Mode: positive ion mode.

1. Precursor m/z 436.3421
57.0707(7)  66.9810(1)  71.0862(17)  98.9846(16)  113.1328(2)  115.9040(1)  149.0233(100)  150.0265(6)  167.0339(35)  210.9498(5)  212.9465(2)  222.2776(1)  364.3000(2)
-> C26H46NO4+; most likely C26H42O4 as [M+NH4]+. No structure assigned. Confidence 0.92. Elutes at 818 s.
Chance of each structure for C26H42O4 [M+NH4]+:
  Dinonyl phthalate, CCCCCCCCCOC(=O)c1ccccc1C(=O)OCCCCCCCCC 0.11
  Octyl decyl phthalate, CCCCCCCCCCOC(=O)c1ccccc1C(=O)OCCCCCCCC 0.05
  1-O-heptyl 2-O-undecyl benzene-1,2-dicarboxylate, CCCCCCCCCCCOC(=O)c1ccccc1C(=O)OCCCCCCC 0.04
  bis(2-ethylheptyl) benzene-1,2-dicarboxylate, CCCCCC(CC)COC(=O)c1ccccc1C(=O)OCC(CC)CCCCC 0.03
  none of these 0.77
Assigned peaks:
  167.0339 C8H7O4+
  149.0233 C8H5O3+
  71.0862 C5H11+
  57.0707 C4H9+

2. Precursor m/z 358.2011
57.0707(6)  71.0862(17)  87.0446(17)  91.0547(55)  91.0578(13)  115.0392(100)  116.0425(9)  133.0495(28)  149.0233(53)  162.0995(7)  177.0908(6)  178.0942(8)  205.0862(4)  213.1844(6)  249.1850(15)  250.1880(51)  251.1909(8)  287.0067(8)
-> C21H28NO4+; most likely C21H24O4 as [M+NH4]+. No structure assigned. Confidence 0.86. Elutes at 822 s.
Assigned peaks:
  249.1850 C16H25O2+
  205.0862 C12H13O3+
  177.0908 C11H13O2+
  149.0233 C8H5O3+
  133.0495 C5H9O4+
  115.0392 C5H7O3+
  91.0547 C7H7+
  87.0446 C4H7O2+
  71.0862 C5H11+
  57.0707 C4H9+

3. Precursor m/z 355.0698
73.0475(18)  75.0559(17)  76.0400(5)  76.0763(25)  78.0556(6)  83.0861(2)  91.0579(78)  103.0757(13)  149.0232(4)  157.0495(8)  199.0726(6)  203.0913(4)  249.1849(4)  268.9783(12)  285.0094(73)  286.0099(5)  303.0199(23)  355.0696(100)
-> Reads as siloxane background ion. This scan alone may not settle the call. Confidence 0.93. Elutes at 831 s.

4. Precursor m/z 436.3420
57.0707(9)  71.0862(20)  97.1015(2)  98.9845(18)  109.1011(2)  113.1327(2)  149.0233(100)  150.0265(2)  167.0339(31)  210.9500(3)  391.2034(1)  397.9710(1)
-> C26H46NO4+; most likely C26H42O4 as [M+NH4]+. No structure assigned. Likely class: Benzene and substituted derivatives. Confidence 0.92. Elutes at 864 s.
Chance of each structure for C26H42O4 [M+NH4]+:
  Dinonyl phthalate, CCCCCCCCCOC(=O)c1ccccc1C(=O)OCCCCCCCCC 0.11
  Octyl decyl phthalate, CCCCCCCCCCOC(=O)c1ccccc1C(=O)OCCCCCCCC 0.05
  1-O-heptyl 2-O-undecyl benzene-1,2-dicarboxylate, CCCCCCCCCCCOC(=O)c1ccccc1C(=O)OCCCCCCC 0.04
  bis(2-ethylheptyl) benzene-1,2-dicarboxylate, CCCCCC(CC)COC(=O)c1ccccc1C(=O)OCC(CC)CCCCC 0.03
  none of these 0.77
Assigned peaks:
  167.0339 C8H7O4+
  149.0233 C8H5O3+
  71.0862 C5H11+
  57.0707 C4H9+

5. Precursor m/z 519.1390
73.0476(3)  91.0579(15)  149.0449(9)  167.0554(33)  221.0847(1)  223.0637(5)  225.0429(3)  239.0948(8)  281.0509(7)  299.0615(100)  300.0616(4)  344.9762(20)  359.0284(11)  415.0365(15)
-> Reads as siloxane background ion. Confidence 0.95. Elutes at 875 s.

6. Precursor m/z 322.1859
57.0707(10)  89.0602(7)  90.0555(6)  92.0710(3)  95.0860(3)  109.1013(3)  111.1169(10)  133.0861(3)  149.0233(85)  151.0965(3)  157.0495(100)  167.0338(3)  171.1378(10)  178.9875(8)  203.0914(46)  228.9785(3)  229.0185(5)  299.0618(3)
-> C14H28NO7+; most likely C14H24O7 as [M+NH4]+. No structure assigned. Confidence 0.89. Elutes at 879 s.
Chance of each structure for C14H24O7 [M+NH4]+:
  CCCCOC(=O)CC(O)(CC(=O)OCC)C(=O)OCC 0.14
  triethyl 2-ethoxypropane-1,2,3-tricarboxylate, CCOC(=O)CC(CC(=O)OCC)(OCC)C(=O)OCC 0.07
  diethyl 2-(diethoxymethyl)-3-formylbutanedioate, CCOC(=O)C(C=O)C(C(=O)OCC)C(OCC)OCC 0.05
  none of these 0.74
Assigned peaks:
  203.0914 C9H15O5+
  171.1378 C10H19O2+
  157.0495 C7H9O4+
  149.0233 C8H5O3+
  111.1169 C8H15+
  89.0602 C4H9O2+
  57.0707 C4H9+

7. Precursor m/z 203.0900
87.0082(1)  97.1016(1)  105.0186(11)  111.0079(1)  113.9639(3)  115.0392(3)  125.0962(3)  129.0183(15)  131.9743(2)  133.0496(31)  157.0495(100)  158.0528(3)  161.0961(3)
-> Precursor loses C2H6O to 157.0495. Low-mass fragments fit 105.0186 C3H5O4+. Elutes at 896 s.

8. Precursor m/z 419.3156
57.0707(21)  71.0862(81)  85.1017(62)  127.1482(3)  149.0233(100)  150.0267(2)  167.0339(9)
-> C26H43O4+; most likely C26H42O4 as [M+H]+. No structure assigned. Confidence 0.99. Elutes at 903 s.
Chance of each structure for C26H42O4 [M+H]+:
  Diisononyl phthalate, CC(C)CCCCCCOC(=O)c1ccccc1C(=O)OCCCCCCC(C)C 0.30
  Bis(3,5,5-trimethylhexyl) phthalate, CC(CCOC(=O)c1ccccc1C(=O)OCCC(C)CC(C)(C)C)CC(C)(C)C 0.05
  bis(2,4-dimethylheptyl) benzene-1,2-dicarboxylate, CCCC(C)CC(C)COC(=O)c1ccccc1C(=O)OCC(C)CC(C)CCC 0.03
  none of these 0.62
Assigned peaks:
  167.0339 C8H7O4+
  149.0233 C8H5O3+
  85.1017 C6H13+
  71.0862 C5H11+
  57.0707 C4H9+

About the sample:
Sample origin: Aspergillus nidulans
MS platform: Q Exactive
Preparation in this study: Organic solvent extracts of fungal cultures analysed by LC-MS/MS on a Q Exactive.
Sample metadata: strain: FGSC A4; extract: organic solvent extract; genotype: wild type
Data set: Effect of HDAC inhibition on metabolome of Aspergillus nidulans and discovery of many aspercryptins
